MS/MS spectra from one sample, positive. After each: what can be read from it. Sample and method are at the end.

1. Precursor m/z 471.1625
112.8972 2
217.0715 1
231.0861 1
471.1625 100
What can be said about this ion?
Ion formula C20H32KO10+; adduct and structure open. This ion alone may not settle the call. Eluted at 0.6 min.

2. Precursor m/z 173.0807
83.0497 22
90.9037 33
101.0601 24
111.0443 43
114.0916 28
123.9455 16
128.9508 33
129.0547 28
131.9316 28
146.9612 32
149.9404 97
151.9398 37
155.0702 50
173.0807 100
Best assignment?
Best ion formula, uncertain: C8H13O4+. May be an in-source fragment. Much of the strong signal is not assigned to this ion. Eluted at 0.6 min.

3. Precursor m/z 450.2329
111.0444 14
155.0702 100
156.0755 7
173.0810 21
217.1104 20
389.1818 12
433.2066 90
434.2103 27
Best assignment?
Likely 1,4,7,14,17,20-hexaoxacyclohexacosane-8,13,21,26-tetrone, O=C1CCCCC(=O)OCCOCCOC(=O)CCCCC(=O)OCCOCCO1 (C20H32O10, [M+NH4]+). Likely class: Carboxylic acids and derivatives. Eluted at 0.6 min.
Peak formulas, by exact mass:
  433.2066 C20H33O10+ (loss of NH3)
  389.1818 C18H29O9+ (loss of C2H7NO)
  217.1104 C13H15NO2+•
  111.0444 C6H7O2+
Ranked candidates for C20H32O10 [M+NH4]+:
  1,4,7,14,17,20-hexaoxacyclohexacosane-8,13,21,26-tetrone, O=C1CCCCC(=O)OCCOCCOC(=O)CCCCC(=O)OCCOCCO1 (0.74)
  something else (0.26)

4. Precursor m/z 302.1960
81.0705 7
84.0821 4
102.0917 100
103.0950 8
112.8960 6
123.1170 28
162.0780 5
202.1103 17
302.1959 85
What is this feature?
C15H28NO5+; most likely C15H27NO5 as [M+H]+. No structure assigned. This scan alone may not settle the call. Eluted at 0.6 min.
Peak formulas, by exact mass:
  302.1959 C15H28NO5+ precursor
  123.1170 C9H15+
  102.0917 C5H12NO+
  81.0705 C6H9+
Ranked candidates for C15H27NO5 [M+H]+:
  CC1(C)CC(O)CC(C)(C)N1CCOC(=O)CCC(=O)O (0.42)
  something else (0.58)

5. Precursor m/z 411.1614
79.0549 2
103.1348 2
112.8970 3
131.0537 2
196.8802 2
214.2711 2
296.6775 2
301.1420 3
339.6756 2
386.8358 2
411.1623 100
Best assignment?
Best ion formula, uncertain: C18H28NaO9+. This ion alone may not settle the call. Eluted at 0.7 min.

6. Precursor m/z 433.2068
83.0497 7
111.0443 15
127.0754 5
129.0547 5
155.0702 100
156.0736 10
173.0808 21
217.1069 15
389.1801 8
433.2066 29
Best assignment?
Tentatively 1,4,7,14,17,20-hexaoxacyclohexacosane-8,13,21,26-tetrone, O=C1CCCCC(=O)OCCOCCOC(=O)CCCCC(=O)OCCOCCO1 (C20H32O10, [M+H]+). Likely class: Carboxylic acids and derivatives. Eluted at 0.7 min.
Peak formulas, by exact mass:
  433.2066 C20H33O10+ precursor
  389.1801 C18H29O9+ (loss of C2H4O)
  217.1069 C10H17O5+
  129.0547 C6H9O3+
  127.0754 C7H11O2+
  111.0443 C6H7O2+
  83.0497 C5H7O+
Ranked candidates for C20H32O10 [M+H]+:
  1,4,7,14,17,20-hexaoxacyclohexacosane-8,13,21,26-tetrone, O=C1CCCCC(=O)OCCOCCOC(=O)CCCCC(=O)OCCOCCO1 (0.67)
  something else (0.33)

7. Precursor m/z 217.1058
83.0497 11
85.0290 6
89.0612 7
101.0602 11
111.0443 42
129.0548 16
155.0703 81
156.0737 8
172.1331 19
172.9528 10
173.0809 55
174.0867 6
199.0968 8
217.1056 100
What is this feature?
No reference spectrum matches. Formula: undetermined. By mass alone: 101.0602 C5H9O2+, 85.0290 C4H5O2+, 83.0497 C5H7O+. Eluted at 0.7 min.

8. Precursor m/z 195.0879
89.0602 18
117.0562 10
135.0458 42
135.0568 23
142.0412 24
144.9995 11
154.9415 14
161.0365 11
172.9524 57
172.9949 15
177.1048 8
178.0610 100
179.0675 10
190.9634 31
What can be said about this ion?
Ion formula C8H11N4O2+; adduct and structure open. Eluted at 0.7 min.

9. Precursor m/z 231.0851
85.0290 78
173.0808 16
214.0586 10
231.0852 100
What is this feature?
C9H12N4NaO2+; most likely C9H12N4O2 as [M+Na]+. No structure assigned. This scan alone may not settle the call. Eluted at 0.7 min.
Peak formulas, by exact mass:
  231.0852 C9H12N4NaO2+ precursor
  214.0586 C9H9N3NaO2+ (loss of NH3)
  85.0290 C4H5O2+

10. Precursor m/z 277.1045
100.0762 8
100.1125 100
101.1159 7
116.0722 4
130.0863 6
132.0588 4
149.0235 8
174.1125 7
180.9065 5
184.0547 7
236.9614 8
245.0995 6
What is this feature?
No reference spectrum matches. Formula: undetermined. By mass alone: 100.1125 C6H14N+, 100.0762 C5H10NO+. Eluted at 0.7 min.

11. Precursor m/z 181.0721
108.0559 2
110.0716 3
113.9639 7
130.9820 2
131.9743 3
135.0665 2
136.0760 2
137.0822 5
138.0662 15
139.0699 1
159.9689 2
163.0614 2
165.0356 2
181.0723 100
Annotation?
Likely Theobromine, Cn1cnc2c1c(=O)[nH]c(=O)n2C (C7H8N4O2, [M+H]+). Likely class: Imidazopyrimidines. Eluted at 0.7 min.
Peak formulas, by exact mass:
  181.0723 C7H9N4O2+ precursor
  163.0614 C7H7N4O+ (loss of H2O)
  138.0662 C6H8N3O+ (loss of HNCO)
  137.0822 C6H9N4+ (loss of CO2)
  135.0665 C6H7N4+ (loss of CH2O2)
  110.0716 C5H8N3+ (loss of C2HNO2)
  108.0559 C5H6N3+ (loss of C2H3NO2)
Ranked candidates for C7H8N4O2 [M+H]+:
  Theobromine, Cn1cnc2c1c(=O)[nH]c(=O)n2C (0.88)
  something else (0.12)

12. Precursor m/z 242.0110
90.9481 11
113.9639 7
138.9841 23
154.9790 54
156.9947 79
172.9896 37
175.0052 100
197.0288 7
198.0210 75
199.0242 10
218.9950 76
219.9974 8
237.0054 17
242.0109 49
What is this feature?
Probably not a sample metabolite as such: iron adduct ion, FeC8H12NO4+. Eluted at 0.7 min.

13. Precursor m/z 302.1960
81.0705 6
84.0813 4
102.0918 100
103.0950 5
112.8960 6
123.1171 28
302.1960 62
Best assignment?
Tentatively CC1(C)CC(OC(=O)CCC(=O)O)CC(C)(C)N1CCO (C15H27NO5, [M+H]+). Eluted at 0.7 min.
Peak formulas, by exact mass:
  302.1960 C15H28NO5+ precursor
  123.1171 C9H15+
  102.0918 C5H12NO+
  84.0813 C5H10N+
  81.0705 C6H9+
Ranked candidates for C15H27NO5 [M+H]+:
  CC1(C)CC(OC(=O)CCC(=O)O)CC(C)(C)N1CCO (0.66)
  CC1(C)CC(O)CC(C)(C)N1CCOC(=O)CCC(=O)O (0.05)
  CCON1C(C)(C)CC(OC(=O)CCC(=O)O)CC1(C)C (0.04)
  CC(O)N1C(C)(C)CC(OC(=O)CCC(=O)O)CC1(C)C (0.03)
  something else (0.22)

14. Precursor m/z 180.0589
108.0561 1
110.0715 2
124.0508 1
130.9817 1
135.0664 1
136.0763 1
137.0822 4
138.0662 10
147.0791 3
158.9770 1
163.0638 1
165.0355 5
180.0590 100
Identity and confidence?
Best ion formula, uncertain: C8H10N3S+. Eluted at 0.8 min.

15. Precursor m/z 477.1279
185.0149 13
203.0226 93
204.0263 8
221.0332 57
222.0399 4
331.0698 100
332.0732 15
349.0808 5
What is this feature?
Reads as metal adduct ion. Eluted at 0.8 min.

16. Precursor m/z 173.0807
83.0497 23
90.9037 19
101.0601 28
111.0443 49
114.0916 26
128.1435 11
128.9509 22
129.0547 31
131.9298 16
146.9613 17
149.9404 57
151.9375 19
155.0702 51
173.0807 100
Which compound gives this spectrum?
Best ion formula, uncertain: C8H13O4+. May be an in-source fragment. Eluted at 0.8 min.

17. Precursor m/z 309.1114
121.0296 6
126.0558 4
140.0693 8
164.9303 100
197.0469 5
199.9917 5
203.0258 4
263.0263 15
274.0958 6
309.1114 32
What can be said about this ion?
Best ion formula, uncertain: C15H18KN4O+. This ion alone may not settle the call. Much of the strong signal is not assigned to this ion. Eluted at 0.8 min.

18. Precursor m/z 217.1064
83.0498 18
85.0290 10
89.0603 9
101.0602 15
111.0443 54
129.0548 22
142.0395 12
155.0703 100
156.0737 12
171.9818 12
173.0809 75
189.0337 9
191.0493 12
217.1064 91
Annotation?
Tentatively Lactone G (AA-DEG), O=C1CCCCC(=O)OCCOCCO1 (C10H16O5, [M+H]+). Eluted at 0.8 min.
Peak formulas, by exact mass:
  217.1064 C10H17O5+ precursor
  129.0548 C6H9O3+ (loss of C4H8O2)
  111.0443 C6H7O2+
  101.0602 C5H9O2+
  89.0603 C4H9O2+
  85.0290 C4H5O2+
  83.0498 C5H7O+
Ranked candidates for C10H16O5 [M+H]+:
  Lactone G (AA-DEG), O=C1CCCCC(=O)OCCOCCO1 (0.61)
  something else (0.39)

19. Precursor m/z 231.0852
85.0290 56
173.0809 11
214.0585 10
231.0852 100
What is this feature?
C9H12N4NaO2+; most likely C9H12N4O2 as [M+Na]+. No structure assigned. This scan alone may not settle the call. Eluted at 0.8 min.
Peak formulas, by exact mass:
  231.0852 C9H12N4NaO2+ precursor
  214.0585 C9H9N3NaO2+ (loss of NH3)
  85.0290 C4H5O2+

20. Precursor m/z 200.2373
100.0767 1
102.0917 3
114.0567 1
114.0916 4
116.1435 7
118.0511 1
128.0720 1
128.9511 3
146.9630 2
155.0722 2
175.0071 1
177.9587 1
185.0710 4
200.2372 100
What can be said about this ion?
Best ion formula, uncertain: C13H30N+. Eluted at 0.8 min.

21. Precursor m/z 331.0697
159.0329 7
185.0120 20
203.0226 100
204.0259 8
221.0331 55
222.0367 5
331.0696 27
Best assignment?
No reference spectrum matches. Candidate ion formulas, none certain: C12H16N2O7P+ (score 0.49, explains 94%). Precursor loses C6H10O4 to 185.0120. Eluted at 0.8 min.

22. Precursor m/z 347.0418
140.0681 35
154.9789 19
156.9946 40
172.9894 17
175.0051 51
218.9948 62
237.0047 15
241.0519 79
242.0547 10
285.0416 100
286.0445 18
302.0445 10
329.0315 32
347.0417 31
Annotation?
Reads as metal adduct ion. Eluted at 0.8 min.

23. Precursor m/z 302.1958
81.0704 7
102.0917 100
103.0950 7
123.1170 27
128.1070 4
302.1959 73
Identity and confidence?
Tentatively CC1(C)CC(OC(=O)CCC(=O)O)CC(C)(C)N1CCO (C15H27NO5, [M+H]+). Eluted at 0.9 min.
Peak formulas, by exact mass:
  302.1959 C15H28NO5+ precursor
  128.1070 C7H14NO+
  123.1170 C9H15+
  102.0917 C5H12NO+
  81.0704 C6H9+
Ranked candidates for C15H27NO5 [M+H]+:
  CC1(C)CC(OC(=O)CCC(=O)O)CC(C)(C)N1CCO (0.66)
  CC1(C)CC(O)CC(C)(C)N1CCOC(=O)CCC(=O)O (0.05)
  CCON1C(C)(C)CC(OC(=O)CCC(=O)O)CC1(C)C (0.04)
  CC(O)N1C(C)(C)CC(OC(=O)CCC(=O)O)CC1(C)C (0.03)
  something else (0.22)

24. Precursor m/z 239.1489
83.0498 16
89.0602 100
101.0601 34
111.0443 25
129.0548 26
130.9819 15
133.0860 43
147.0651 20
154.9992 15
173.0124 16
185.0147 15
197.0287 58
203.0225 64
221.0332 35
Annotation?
C10H23O6+; most likely C10H22O6 as [M+H]+. No structure assigned. Much of the strong signal is not assigned to this ion. Eluted at 0.9 min.

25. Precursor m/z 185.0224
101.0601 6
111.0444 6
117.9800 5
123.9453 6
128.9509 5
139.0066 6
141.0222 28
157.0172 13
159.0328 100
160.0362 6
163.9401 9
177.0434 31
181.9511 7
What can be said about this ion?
Probably not a sample metabolite as such: iron adduct ion, FeC3H12N3ONa+. Eluted at 0.9 min.

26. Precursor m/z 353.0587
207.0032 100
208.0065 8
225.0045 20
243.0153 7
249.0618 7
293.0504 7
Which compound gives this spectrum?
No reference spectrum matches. Candidate ion formulas, none certain: C12H14N2NaO9+ (score 0.45, explains 86%). Eluted at 0.9 min.

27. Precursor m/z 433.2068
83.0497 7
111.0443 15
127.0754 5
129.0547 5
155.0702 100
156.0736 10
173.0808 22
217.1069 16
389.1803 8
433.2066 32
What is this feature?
Tentatively 1,4,7,14,17,20-hexaoxacyclohexacosane-8,13,21,26-tetrone, O=C1CCCCC(=O)OCCOCCOC(=O)CCCCC(=O)OCCOCCO1 (C20H32O10, [M+H]+). Likely class: Carboxylic acids and derivatives. Eluted at 0.9 min.
Peak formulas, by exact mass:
  433.2066 C20H33O10+ precursor
  389.1803 C18H29O9+ (loss of C2H4O)
  217.1069 C10H17O5+
  129.0547 C6H9O3+
  127.0754 C7H11O2+
  111.0443 C6H7O2+
  83.0497 C5H7O+
Ranked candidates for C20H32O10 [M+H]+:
  1,4,7,14,17,20-hexaoxacyclohexacosane-8,13,21,26-tetrone, O=C1CCCCC(=O)OCCOCCOC(=O)CCCCC(=O)OCCOCCO1 (0.67)
  something else (0.33)

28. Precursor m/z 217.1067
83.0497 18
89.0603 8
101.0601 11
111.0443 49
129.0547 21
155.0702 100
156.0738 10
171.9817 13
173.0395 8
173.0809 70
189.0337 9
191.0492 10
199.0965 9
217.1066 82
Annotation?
Tentatively Lactone G (AA-DEG), O=C1CCCCC(=O)OCCOCCO1 (C10H16O5, [M+H]+). Eluted at 0.9 min.
Peak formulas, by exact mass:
  217.1066 C10H17O5+ precursor
  199.0965 C10H15O4+ (loss of H2O)
  129.0547 C6H9O3+ (loss of C4H8O2)
  111.0443 C6H7O2+
  101.0601 C5H9O2+
  89.0603 C4H9O2+
  83.0497 C5H7O+
Ranked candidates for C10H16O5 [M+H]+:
  Lactone G (AA-DEG), O=C1CCCCC(=O)OCCOCCO1 (0.61)
  something else (0.39)

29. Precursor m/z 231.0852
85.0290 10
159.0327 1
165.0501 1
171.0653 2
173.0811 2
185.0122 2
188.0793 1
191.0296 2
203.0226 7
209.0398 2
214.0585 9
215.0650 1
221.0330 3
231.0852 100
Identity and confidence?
C9H12N4NaO2+; most likely C9H12N4O2 as [M+Na]+. No structure assigned. Eluted at 0.9 min.
Peak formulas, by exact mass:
  231.0852 C9H12N4NaO2+ precursor
  214.0585 C9H9N3NaO2+ (loss of NH3)
  188.0793 C8H11N3NaO+ (loss of HNCO)
  171.0653 C7H8N4Na+ (loss of C2H4O2)
  85.0290 C4H5O2+

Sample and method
Organism or sample type: Homo sapiens
MS platform: Q Exactive
Study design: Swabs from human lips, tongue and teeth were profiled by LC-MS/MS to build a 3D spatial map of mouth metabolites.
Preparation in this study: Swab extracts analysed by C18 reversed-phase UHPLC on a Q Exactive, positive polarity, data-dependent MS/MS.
Method: C18 RP-UHPLC, Q Exactive, positive mode
Material: mouth swab
Title: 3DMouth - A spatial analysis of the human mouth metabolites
